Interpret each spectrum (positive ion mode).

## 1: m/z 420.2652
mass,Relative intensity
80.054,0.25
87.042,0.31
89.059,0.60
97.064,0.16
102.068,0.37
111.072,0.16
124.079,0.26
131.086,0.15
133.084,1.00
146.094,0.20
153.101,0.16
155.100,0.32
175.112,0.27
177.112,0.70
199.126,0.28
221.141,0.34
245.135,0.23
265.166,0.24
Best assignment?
No confident formula. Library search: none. RT 203 s.

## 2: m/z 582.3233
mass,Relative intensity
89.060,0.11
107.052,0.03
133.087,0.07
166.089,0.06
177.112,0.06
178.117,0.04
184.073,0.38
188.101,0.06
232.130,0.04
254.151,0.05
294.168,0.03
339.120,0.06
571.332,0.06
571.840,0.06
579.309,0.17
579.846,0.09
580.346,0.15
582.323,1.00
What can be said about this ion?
No confident formula. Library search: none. RT 204 s.

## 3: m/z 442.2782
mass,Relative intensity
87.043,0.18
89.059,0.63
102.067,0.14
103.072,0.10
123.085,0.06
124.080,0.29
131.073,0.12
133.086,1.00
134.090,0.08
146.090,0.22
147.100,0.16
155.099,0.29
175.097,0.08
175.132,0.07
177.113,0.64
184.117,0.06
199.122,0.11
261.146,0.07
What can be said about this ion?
Tentative composition C23H40NO7+. This scan alone may not settle the call. Confidence 0.84. RT 205 s.
Annotated peaks: 175.132 C9H19O3+ | 175.097 C8H15O4+ | 133.086 C6H13O3+ | 131.073 C9H9N+• | 89.059 C4H9O2+

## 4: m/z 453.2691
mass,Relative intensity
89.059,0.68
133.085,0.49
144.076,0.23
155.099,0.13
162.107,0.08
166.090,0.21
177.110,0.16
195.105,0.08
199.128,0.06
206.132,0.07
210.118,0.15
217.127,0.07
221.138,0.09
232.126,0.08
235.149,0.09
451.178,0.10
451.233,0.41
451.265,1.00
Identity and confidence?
Tentative composition C21H41O10+. This scan alone may not settle the call. RT 205 s.

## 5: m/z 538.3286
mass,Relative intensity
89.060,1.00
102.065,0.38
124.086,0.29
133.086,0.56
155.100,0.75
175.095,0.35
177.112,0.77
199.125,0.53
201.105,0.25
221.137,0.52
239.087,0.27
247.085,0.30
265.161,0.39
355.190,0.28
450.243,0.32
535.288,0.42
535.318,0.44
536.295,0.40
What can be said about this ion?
Fragments with one fitting formula: 133.086 C6H13O3+, 124.086 C6H10N3+, 89.060 C4H9O2+. Commonly read as 133.086 (polyethylene glycol unit), 89.060 (polyethylene glycol unit), though other structures fit. No confident formula. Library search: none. RT 203 s.

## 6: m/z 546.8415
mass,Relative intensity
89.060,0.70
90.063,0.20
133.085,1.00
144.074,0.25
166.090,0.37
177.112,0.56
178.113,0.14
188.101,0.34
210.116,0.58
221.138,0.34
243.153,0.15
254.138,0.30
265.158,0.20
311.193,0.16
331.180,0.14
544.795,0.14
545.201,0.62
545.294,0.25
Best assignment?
Fragments with one fitting formula: 89.060 C4H9O2+. Commonly read as 89.060 (polyethylene glycol unit), though other structures fit. No confident formula. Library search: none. RT 202 s.

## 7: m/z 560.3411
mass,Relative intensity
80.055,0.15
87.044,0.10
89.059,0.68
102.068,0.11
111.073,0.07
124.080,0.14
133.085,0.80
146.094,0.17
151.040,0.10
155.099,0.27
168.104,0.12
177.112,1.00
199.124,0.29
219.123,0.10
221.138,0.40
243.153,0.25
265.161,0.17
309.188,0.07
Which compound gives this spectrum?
Tentative composition C28H50NO10+. This scan alone may not settle the call. Confidence 0.85. RT 204 s.
Annotated peaks: 221.138 C10H21O5+ | 219.123 C10H19O5+ | 133.085 C6H13O3+ | 89.059 C4H9O2+ | 87.044 C4H7O2+

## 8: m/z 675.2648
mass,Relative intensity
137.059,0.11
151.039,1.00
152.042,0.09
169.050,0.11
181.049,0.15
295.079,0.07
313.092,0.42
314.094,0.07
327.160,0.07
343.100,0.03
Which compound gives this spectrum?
Tentatively COc1cc(CC(CO)C(CO)Cc2ccc(OC3OC(COC(=O)c4ccc(O)c(OC)c4)C(O)C(O)C3O)c(OC)c2)ccc1O or a related isomer (C34H42O14, [M+H]+). Likely class: Lignan glycosides. Confidence 0.52. RT 202 s.
Chance of each structure for C34H42O14 [M+H]+: COc1cc(CC(CO)C(CO)Cc2ccc(OC3OC(COC(=O)c4ccc(O)c(OC)c4)C(O)C(O)C3O)c(OC)c2)ccc1O, p=41% | not listed, p=59%
Annotated peaks: 313.092 C14H17O8+ | 181.049 C9H9O4+ | 169.050 C8H9O4+ | 151.039 C8H7O3+ | 137.059 C8H9O2+
